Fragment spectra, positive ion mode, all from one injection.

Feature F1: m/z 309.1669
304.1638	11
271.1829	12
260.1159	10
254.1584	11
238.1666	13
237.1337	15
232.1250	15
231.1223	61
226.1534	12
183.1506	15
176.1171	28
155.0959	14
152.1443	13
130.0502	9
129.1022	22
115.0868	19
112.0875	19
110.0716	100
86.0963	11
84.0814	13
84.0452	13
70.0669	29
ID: By mass alone: 115.0868 C5H11N2O+, 110.0716 C5H8N3+, 84.0814 C5H10N+. Retention time: 1.0 min.

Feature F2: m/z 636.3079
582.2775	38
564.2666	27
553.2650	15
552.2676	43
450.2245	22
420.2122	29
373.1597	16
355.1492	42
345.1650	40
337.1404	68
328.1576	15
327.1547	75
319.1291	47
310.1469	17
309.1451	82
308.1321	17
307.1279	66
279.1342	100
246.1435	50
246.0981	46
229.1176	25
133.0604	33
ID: Losses from the precursor: 3 H2O to 582.2775. Retention time: 1.1 min.

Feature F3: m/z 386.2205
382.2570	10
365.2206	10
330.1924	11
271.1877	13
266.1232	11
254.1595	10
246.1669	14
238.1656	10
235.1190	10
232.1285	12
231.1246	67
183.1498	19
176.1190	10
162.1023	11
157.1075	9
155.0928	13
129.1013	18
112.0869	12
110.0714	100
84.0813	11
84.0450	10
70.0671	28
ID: By mass alone: 155.0928 C6H11N4O+, 112.0869 C5H10N3+, 110.0714 C5H8N3+. Retention time: 1.1 min.

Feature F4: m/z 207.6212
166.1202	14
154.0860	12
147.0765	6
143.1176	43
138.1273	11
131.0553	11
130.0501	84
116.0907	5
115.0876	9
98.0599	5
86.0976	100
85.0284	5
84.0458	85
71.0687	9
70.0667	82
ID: No annotation. Retention time: 1.3 min.

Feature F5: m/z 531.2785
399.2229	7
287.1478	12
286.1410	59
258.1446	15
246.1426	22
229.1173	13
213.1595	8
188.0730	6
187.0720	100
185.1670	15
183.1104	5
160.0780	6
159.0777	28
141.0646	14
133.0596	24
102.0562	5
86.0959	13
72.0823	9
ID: Tentative composition C22H39N6O9+. The call may need more than this one scan. Confidence 0.64. Retention time: 1.4 min.

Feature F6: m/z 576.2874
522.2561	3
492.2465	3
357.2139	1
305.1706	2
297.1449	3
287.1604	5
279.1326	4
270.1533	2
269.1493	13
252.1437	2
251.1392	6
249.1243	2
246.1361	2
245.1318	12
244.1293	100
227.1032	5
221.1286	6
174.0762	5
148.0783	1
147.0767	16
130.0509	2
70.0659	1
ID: Tentative composition C24H42N5O11+. Confidence 0.83. Retention time: 1.5 min.

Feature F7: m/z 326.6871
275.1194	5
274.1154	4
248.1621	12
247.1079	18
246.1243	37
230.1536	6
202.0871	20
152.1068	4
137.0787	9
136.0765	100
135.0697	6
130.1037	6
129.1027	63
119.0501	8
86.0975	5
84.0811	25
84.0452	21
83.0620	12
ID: By mass alone: 84.0811 C5H10N+, 84.0452 C4H6NO+. Retention time: 1.9 min.

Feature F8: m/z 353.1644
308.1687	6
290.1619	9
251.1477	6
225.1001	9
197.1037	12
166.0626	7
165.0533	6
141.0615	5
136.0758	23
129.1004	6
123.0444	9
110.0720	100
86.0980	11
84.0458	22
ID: By mass alone: 136.0758 C8H10NO+, 123.0444 C7H7O2+. Candidate ion formulas, none certain: C16H25N4O3S+ (score 0.13, explains 73%). Retention time: 2.0 min.

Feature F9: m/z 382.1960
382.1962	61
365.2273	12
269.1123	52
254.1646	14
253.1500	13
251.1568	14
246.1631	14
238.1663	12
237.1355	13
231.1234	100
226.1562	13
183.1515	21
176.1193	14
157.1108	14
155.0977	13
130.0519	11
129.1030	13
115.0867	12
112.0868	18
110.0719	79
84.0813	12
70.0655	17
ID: Likely formula C16H29N3O6 ([M+Na]+, ion C16H29N3NaO6+). Another ion of the same compound would help confirm this. Confidence 0.86. Retention time: 2.6 min.

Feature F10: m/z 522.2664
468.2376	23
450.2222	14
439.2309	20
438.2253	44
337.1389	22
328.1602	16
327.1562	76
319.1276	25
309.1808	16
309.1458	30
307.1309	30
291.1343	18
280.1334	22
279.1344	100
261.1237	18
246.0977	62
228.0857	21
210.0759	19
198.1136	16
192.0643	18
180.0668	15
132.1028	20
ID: By mass alone: 132.1028 C6H14NO2+. Retention time: 2.8 min.

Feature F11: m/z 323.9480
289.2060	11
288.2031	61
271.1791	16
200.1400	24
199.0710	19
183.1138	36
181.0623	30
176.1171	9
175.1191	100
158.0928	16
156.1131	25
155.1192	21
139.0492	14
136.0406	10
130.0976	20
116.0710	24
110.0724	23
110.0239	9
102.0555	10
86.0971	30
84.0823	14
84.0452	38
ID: By mass alone: 116.0710 C5H10NO2+, 86.0971 C5H12N+, 84.0452 C4H6NO+. Retention time: 2.9 min.

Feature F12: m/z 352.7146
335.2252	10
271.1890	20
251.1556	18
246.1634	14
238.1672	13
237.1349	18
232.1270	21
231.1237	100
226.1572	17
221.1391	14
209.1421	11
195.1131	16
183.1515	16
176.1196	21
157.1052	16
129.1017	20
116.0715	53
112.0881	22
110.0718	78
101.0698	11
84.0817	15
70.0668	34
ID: By mass alone: 116.0715 C5H10NO2+, 110.0718 C5H8N3+, 84.0817 C5H10N+. Retention time: 3.1 min.

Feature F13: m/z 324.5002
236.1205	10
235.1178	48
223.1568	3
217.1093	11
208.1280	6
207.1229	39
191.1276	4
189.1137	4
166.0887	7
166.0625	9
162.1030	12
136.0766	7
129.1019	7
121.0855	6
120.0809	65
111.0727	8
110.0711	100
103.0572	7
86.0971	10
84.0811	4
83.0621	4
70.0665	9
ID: By mass alone: 120.0809 C8H10N+, 110.0711 C5H8N3+, 86.0971 C5H12N+. Retention time: 3.4 min.

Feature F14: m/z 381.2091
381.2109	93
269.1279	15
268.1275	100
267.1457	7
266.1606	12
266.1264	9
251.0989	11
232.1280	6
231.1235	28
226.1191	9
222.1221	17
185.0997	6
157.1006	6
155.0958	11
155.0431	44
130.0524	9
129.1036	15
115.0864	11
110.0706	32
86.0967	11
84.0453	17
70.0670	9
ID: Tentative composition C22H26FN4O+. Confidence 0.53. Retention time: 3.5 min.

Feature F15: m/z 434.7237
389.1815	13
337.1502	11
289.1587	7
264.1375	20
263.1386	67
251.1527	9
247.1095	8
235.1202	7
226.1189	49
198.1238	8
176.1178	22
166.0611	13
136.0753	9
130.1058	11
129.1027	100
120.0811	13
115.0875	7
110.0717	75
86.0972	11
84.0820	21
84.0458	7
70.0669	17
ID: By mass alone: 129.1027 C6H13N2O+, 120.0811 C8H10N+, 110.0717 C5H8N3+. Retention time: 3.6 min.

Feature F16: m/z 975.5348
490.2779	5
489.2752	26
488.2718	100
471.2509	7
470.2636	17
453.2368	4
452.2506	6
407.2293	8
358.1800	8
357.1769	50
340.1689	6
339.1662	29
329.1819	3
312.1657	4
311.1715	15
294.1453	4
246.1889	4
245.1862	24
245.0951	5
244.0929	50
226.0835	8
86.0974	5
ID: Likely formula C21H37N5O8 ([2M+H]+, ion C42H75N10O16+). Another ion of the same compound would help confirm this. Confidence 0.81. Retention time: 3.6 min.

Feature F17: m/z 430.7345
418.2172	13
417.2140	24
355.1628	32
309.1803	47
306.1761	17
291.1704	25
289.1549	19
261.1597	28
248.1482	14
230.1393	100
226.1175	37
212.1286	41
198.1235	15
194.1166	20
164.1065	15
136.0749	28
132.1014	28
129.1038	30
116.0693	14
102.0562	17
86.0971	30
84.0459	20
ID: By mass alone: 86.0971 C5H12N+. Retention time: 3.8 min.

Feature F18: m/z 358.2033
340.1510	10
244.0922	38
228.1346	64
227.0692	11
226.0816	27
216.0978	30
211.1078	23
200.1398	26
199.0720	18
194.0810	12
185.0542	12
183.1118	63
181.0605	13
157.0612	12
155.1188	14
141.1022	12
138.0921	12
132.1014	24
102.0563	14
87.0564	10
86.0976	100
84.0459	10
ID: By mass alone: 157.0612 C6H9N2O3+, 155.1188 C8H15N2O+, 138.0921 C8H12NO+. Retention time: 3.9 min.

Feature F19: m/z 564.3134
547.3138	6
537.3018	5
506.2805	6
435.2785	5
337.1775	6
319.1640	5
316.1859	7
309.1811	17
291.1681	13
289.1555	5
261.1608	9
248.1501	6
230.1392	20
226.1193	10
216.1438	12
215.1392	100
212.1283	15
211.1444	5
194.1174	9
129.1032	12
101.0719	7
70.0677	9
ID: By mass alone: 129.1032 C6H13N2O+, 101.0719 C4H9N2O+. Retention time: 3.9 min.

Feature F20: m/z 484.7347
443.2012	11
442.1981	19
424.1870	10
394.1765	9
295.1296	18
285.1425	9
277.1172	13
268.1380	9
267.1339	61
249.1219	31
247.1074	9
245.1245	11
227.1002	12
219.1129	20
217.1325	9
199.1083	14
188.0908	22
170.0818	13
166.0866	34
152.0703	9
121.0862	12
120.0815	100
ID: By mass alone: 170.0818 C8H12NO3+, 120.0815 C8H10N+. Retention time: 4.4 min.

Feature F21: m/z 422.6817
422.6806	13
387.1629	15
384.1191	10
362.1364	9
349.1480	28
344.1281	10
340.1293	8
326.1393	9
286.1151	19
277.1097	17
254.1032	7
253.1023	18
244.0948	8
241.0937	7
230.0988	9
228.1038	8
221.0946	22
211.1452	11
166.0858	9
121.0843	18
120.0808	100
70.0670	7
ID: By mass alone: 120.0808 C8H10N+. Retention time: 4.5 min.

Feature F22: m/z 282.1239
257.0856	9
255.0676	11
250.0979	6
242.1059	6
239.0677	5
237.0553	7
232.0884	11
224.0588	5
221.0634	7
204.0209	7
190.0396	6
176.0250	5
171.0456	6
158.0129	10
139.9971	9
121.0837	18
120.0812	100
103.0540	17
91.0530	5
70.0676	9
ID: By mass alone: 120.0812 C8H10N+, 103.0540 C8H7+. Candidate ion formulas, none certain: C16H16N3O2+ (score 0.23, explains 39%). Retention time: 4.5 min.

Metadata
Source given for the study: food metagenome
Acquired on: maXis
Study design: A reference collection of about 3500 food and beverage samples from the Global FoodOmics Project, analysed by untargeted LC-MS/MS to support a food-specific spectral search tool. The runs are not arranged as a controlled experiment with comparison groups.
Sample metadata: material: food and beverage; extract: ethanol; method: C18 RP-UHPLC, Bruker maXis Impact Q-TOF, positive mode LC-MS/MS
Title: Global Foodomics dataset 3500
Tags: food
